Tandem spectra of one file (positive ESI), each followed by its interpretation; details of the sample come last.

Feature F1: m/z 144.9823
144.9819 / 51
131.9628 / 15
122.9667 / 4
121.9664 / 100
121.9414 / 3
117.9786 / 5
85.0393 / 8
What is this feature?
Likely inorganic or metal-containing ion. Retention time: 12.7 min.

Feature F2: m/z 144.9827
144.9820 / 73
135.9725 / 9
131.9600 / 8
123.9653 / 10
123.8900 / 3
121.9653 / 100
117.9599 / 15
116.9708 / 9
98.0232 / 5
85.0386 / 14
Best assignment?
Likely inorganic or metal-containing ion. This scan alone may not settle the call. Retention time: 11.1 min.

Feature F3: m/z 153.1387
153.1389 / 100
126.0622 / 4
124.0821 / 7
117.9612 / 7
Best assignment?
Tentative composition C9H17N2+. This scan alone may not settle the call. Retention time: 11.8 min.

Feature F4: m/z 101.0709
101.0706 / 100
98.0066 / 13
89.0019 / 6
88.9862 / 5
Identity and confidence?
C4H9N2O+; most likely C4H8N2O as [M+H]+. No structure assigned. Retention time: 9.6 min.

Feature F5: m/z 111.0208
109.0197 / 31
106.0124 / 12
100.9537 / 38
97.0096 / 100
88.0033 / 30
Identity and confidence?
Tentative composition C2H8O3P+. This scan alone may not settle the call. Retention time: 14.2 min.

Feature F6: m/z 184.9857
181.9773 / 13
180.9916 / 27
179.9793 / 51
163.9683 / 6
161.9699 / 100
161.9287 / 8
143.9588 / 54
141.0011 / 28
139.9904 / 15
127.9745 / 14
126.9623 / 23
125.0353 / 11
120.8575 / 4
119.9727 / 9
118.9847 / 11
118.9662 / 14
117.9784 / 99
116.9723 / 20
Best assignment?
Likely inorganic or metal-containing ion. Retention time: 12.7 min.

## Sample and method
Sample origin: Mus musculus
Instrument: Bruker impact HD (Q-TOF)
This injection: time: embryonic day 15.5
Project: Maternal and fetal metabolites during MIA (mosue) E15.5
Keywords: pregnancy, microbiome, fetomaternal, E15.5
